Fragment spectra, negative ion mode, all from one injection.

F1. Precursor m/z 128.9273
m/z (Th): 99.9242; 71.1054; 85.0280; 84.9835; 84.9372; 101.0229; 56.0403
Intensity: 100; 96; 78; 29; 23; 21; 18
Reads as inorganic or metal-containing ion. A better scan would help confirm this. The spectrum may be mixed. tR 39.8 min. Energy setting: 21.5.

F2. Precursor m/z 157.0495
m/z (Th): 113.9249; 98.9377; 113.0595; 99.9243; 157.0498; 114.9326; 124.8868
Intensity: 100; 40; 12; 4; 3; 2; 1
Reads as inorganic or metal-containing ion. The spectrum may be mixed. tR 39.8 min. Energy setting: 21.5.

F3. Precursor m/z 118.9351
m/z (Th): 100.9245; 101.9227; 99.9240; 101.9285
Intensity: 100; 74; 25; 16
Reads as inorganic or metal-containing ion. A better scan would help confirm this. The spectrum may be mixed. tR 39.8 min. Energy setting: 21.5.

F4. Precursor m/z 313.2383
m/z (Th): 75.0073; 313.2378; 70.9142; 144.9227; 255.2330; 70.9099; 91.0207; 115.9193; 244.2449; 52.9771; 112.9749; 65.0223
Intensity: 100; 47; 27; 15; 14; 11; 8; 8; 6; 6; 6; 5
Likely formula C18H34O4 ([M-H]-, ion C18H33O4-). Some main peaks are unassigned, so the spectrum may be mixed. tR 39.8 min. Energy setting: 21.5.

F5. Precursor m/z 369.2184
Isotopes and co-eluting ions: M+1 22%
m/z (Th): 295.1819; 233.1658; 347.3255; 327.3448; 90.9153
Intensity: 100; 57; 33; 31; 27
assignment: C19H23N2O-; C14H21N2O-; -; -; -
Best ion formula, uncertain: C22H29N2O3-. tR 39.8 min. Energy setting: 21.5.

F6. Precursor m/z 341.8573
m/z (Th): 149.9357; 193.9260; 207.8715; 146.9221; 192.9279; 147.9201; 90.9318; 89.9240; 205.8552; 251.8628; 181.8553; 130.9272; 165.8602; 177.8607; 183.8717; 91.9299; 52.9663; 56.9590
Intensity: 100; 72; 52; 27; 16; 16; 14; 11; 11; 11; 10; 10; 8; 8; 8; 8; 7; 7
Reads as inorganic or metal-containing ion. tR 39.8 min. Energy setting: 21.5.

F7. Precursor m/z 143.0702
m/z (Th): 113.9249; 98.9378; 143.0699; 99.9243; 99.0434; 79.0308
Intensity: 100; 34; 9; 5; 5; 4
Reads as inorganic or metal-containing ion. The spectrum may be mixed. tR 39.8 min. Energy setting: 21.5.

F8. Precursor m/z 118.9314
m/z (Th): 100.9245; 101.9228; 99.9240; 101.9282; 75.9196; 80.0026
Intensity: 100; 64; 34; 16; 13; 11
Reads as inorganic or metal-containing ion. The spectrum may be mixed. tR 39.9 min. Energy setting: 21.5.

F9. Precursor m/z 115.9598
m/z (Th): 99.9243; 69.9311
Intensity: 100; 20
Reads as inorganic or metal-containing ion. A better scan would help confirm this. The spectrum may be mixed. tR 39.9 min. Energy setting: 21.5.

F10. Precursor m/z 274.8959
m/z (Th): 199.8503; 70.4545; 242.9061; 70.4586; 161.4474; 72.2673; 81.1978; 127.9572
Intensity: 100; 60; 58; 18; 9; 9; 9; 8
Reads as inorganic or metal-containing ion. A better scan would help confirm this. tR 39.9 min. Energy setting: 21.5.

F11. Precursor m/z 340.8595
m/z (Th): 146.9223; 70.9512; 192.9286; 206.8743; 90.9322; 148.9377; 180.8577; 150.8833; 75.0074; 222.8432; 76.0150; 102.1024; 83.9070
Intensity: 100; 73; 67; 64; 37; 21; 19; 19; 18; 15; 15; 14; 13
Reads as inorganic or metal-containing ion. tR 39.9 min. Energy setting: 21.5.

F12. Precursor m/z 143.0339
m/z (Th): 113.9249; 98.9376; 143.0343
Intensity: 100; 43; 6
Reads as inorganic or metal-containing ion. The spectrum may be mixed. tR 39.9 min. Energy setting: 21.5.

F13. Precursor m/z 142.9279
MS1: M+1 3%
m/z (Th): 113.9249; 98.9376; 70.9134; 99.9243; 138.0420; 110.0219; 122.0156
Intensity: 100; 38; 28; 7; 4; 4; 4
Reads as inorganic or metal-containing ion. tR 39.9 min. Energy setting: 21.5.

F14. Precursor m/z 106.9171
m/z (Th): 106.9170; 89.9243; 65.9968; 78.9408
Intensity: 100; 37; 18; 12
Reads as inorganic or metal-containing ion. A better scan would help confirm this. tR 39.9 min. Energy setting: 21.5.

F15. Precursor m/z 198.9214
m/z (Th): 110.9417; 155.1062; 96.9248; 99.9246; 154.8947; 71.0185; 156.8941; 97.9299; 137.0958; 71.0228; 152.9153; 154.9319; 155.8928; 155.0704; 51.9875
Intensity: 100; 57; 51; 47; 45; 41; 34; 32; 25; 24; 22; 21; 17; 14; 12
Reads as inorganic or metal-containing ion. The spectrum may be mixed. tR 39.9 min. Energy setting: 21.5.

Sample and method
Sample origin: Solanum lycopersicum
Instrument: Thermo Q Exactive Plus Orbitrap
Study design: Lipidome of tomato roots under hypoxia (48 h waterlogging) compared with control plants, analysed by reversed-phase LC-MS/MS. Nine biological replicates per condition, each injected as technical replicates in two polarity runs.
Sample metadata: method: C30 reversed phase, negative mode; strain: Moneymaker; extract: isopropanol/chloroform/methanol lipid extraction; treatment: hypoxia (48 h waterlogging); material: roots
Dataset: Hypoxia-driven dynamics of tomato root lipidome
